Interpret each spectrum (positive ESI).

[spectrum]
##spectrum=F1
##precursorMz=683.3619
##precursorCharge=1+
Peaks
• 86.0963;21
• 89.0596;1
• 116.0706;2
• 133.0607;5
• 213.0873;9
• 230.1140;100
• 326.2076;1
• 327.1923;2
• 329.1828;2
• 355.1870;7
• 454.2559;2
Tentative composition C31H51N6O11+. tR 6.4 min.

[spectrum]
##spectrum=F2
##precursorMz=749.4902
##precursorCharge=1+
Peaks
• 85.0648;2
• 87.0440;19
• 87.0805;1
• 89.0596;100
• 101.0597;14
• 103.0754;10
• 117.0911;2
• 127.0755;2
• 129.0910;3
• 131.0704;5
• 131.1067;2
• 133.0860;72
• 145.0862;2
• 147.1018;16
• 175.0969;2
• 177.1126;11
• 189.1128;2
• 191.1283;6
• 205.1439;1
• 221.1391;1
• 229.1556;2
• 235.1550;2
Tentative composition C35H73O16+. Class: Organooxygen compounds. tR 6.4 min.

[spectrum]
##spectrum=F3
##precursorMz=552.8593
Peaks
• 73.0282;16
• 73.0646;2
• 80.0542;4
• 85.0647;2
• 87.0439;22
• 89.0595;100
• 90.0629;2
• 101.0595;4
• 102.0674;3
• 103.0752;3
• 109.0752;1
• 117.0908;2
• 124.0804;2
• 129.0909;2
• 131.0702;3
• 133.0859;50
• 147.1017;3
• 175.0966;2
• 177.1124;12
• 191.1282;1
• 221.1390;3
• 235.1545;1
By mass alone: 89.0595 C4H9O2+, 87.0439 C4H7O2+, 73.0282 C3H5O2+. No confident formula. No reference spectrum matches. tR 6.4 min.

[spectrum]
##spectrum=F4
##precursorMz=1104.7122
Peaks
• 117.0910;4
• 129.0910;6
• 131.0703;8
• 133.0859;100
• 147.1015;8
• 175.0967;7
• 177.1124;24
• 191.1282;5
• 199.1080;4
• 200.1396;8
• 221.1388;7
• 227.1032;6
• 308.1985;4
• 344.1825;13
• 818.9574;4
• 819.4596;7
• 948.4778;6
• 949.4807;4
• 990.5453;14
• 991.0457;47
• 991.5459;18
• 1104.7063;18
By mass alone: 147.1015 C7H15O3+, 131.0703 C6H11O3+, 129.0910 C7H13O2+. No confident formula. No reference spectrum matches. tR 6.5 min.

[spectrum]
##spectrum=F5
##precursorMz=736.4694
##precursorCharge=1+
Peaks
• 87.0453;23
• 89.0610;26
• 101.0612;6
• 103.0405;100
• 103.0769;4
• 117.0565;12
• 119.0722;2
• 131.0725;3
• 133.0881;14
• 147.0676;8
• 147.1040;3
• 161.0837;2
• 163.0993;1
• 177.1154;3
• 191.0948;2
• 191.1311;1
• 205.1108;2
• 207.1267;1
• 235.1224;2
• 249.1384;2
Likely formula C33H66O16 ([M+NH4]+, ion C33H70NO16+). tR 6.5 min.

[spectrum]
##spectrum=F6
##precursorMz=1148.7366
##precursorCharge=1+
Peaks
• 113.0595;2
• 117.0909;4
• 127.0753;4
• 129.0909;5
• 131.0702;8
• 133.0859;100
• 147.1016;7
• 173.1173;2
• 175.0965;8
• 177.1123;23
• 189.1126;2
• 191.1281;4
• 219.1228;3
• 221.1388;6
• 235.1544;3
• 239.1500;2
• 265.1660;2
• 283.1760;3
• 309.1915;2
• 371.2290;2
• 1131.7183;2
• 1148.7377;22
By mass alone: 147.1016 C7H15O3+, 131.0702 C6H11O3+, 129.0909 C7H13O2+. No confident formula. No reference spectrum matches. tR 6.5 min.

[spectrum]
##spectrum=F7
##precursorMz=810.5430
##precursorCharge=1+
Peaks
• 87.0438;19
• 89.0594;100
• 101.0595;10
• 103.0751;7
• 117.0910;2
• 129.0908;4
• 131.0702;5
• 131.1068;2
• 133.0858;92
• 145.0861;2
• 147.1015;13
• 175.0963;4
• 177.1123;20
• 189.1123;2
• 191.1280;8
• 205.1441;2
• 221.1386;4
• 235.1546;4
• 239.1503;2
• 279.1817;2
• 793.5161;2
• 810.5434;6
By mass alone: 147.1015 C7H15O3+, 103.0751 C5H11O2+, 101.0595 C5H9O2+, 89.0594 C4H9O2+, 87.0438 C4H7O2+. No confident formula. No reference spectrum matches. tR 6.5 min.

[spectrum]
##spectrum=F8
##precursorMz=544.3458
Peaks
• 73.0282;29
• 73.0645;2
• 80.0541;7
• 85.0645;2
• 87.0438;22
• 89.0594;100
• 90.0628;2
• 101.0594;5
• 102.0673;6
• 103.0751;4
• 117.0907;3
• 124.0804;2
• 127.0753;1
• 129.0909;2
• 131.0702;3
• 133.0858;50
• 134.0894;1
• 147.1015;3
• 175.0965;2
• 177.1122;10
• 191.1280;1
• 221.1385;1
By mass alone: 101.0594 C5H9O2+, 89.0594 C4H9O2+, 87.0438 C4H7O2+, 73.0282 C3H5O2+. No confident formula. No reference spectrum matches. tR 6.5 min.

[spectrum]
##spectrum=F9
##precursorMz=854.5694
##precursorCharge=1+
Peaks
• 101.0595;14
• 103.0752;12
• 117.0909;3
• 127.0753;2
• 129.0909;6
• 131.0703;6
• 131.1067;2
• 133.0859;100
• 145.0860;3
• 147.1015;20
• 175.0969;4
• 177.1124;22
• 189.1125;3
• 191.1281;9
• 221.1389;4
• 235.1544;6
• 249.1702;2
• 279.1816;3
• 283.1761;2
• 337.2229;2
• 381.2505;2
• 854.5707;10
Tentative composition C39H84NO18+. tR 6.5 min.

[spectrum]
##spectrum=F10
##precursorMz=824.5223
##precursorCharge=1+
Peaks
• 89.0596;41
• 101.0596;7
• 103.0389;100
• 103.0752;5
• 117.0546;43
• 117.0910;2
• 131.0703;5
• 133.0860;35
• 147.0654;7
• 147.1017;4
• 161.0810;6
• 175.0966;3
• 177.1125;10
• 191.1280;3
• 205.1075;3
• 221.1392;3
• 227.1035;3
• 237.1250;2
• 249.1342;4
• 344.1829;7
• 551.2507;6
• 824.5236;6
By mass alone: 147.0654 C6H11O4+, 117.0546 C5H9O3+, 103.0389 C4H7O3+, 101.0596 C5H9O2+, 89.0596 C4H9O2+. No confident formula. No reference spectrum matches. tR 6.5 min.

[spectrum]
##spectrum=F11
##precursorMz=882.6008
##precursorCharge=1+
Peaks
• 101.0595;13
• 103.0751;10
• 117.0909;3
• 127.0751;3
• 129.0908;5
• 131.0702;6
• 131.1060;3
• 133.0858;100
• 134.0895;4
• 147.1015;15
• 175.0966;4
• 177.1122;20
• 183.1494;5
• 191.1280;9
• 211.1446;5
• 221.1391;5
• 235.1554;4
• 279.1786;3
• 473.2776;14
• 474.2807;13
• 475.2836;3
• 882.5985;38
Tentative composition C41H88NO18+. tR 6.5 min.

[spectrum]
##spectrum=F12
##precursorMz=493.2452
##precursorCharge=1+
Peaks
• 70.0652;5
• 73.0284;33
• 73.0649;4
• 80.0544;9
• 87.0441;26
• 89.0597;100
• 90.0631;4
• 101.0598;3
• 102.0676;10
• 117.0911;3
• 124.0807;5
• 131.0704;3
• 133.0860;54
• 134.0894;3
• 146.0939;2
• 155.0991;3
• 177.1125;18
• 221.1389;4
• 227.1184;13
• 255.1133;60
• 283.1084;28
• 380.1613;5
Tentative composition C27H33N4O5+. tR 6.5 min.

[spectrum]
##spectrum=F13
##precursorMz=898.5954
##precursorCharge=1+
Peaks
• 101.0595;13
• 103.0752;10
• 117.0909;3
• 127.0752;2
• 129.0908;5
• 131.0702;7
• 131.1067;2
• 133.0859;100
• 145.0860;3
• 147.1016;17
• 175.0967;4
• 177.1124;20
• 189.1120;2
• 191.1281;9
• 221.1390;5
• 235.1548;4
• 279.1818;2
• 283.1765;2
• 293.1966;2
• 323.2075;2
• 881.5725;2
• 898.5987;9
By mass alone: 147.1016 C7H15O3+, 131.0702 C6H11O3+, 129.0908 C7H13O2+, 103.0752 C5H11O2+, 101.0595 C5H9O2+. No confident formula. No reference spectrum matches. tR 6.6 min.

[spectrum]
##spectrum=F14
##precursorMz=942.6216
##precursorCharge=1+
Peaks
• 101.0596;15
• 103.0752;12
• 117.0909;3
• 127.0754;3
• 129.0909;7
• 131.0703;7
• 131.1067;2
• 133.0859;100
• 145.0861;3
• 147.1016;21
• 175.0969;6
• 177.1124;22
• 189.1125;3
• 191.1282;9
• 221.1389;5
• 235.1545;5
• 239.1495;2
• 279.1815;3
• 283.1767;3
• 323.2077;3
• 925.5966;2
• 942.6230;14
By mass alone: 147.1016 C7H15O3+, 131.0703 C6H11O3+, 129.0909 C7H13O2+, 103.0752 C5H11O2+, 101.0596 C5H9O2+. No confident formula. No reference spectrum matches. tR 6.6 min.

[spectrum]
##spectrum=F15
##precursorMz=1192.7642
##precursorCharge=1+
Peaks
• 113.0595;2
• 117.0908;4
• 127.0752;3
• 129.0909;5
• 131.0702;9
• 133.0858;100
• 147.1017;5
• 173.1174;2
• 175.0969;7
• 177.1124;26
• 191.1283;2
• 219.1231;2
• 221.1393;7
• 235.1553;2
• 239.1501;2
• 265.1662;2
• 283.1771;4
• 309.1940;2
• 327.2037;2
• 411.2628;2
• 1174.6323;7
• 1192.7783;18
Tentative composition C54H114NO26+. tR 6.6 min.

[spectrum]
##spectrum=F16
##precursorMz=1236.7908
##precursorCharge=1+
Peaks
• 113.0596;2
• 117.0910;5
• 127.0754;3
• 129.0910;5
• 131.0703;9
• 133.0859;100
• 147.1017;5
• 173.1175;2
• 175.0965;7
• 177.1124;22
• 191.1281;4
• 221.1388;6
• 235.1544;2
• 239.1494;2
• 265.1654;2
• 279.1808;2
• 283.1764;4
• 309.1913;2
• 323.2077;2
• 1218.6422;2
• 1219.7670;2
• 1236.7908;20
By mass alone: 131.0703 C6H11O3+. No confident formula. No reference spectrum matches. tR 6.6 min.

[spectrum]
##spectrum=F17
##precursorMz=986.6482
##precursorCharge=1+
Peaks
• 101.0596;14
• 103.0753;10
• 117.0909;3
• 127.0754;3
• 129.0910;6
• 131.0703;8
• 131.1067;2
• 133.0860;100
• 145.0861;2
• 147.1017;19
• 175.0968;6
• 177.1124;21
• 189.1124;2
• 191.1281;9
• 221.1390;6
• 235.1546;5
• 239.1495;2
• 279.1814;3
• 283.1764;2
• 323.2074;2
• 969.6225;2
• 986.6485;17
By mass alone: 147.1017 C7H15O3+, 131.0703 C6H11O3+, 129.0910 C7H13O2+, 103.0753 C5H11O2+, 101.0596 C5H9O2+. No confident formula. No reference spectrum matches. tR 6.6 min.

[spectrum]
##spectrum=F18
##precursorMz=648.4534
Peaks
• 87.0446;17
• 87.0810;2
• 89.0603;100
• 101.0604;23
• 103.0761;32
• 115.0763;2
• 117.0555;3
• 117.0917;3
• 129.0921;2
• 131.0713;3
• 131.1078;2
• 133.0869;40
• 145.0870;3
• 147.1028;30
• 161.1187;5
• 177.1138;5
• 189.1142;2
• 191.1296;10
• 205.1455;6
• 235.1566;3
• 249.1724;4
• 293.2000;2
Likely formula C30H62O13 ([M+NH4]+, ion C30H66NO13+). Class: Organooxygen compounds. tR 6.6 min.

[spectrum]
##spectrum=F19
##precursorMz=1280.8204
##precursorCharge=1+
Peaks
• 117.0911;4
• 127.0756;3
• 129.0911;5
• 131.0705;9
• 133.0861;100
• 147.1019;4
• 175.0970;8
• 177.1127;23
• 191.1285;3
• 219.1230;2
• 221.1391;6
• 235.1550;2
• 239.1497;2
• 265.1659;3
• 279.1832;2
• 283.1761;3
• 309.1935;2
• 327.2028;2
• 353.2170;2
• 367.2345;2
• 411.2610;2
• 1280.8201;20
By mass alone: 131.0705 C6H11O3+, 129.0911 C7H13O2+. No confident formula. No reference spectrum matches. tR 6.7 min.

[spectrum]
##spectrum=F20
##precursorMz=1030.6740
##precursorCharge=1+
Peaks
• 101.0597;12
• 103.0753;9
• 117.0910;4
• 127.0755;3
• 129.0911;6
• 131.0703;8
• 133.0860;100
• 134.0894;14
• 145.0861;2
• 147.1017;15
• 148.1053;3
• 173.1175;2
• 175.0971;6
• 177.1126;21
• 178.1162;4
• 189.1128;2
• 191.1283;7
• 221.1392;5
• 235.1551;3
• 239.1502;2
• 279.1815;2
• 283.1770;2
By mass alone: 147.1017 C7H15O3+, 131.0703 C6H11O3+, 129.0911 C7H13O2+, 103.0753 C5H11O2+, 101.0597 C5H9O2+. No confident formula. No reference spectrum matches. tR 6.7 min.

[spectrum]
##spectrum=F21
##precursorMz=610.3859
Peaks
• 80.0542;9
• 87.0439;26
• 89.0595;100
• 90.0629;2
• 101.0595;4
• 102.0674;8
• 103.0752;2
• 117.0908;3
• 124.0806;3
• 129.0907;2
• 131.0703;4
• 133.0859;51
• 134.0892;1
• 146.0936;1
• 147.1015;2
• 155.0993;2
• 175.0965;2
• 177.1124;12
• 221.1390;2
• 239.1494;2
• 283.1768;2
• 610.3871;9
By mass alone: 89.0595 C4H9O2+, 87.0439 C4H7O2+. Ranked ion formulas (unconfirmed): C33H57NO7P+ (score 0.12, explains 81%). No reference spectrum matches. tR 6.7 min.

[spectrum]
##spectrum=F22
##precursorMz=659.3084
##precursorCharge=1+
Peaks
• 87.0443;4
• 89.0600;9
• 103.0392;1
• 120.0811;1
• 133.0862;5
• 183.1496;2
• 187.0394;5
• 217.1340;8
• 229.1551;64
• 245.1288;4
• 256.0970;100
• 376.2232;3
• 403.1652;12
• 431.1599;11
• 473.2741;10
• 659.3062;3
By mass alone: 89.0600 C4H9O2+. Ranked ion formulas (unconfirmed): C36H43N4O8+ (score 0.12, explains 100%). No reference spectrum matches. tR 6.7 min.

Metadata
Species: Escherichia coli
Acquired on: Orbitrap ID-X
Study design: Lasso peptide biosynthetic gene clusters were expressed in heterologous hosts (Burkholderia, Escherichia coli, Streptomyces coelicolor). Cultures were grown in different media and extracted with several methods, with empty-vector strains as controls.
Medium: M20
Method: Orbitrap ID-X LC-MS/MS
Extract: XAD resin
Study: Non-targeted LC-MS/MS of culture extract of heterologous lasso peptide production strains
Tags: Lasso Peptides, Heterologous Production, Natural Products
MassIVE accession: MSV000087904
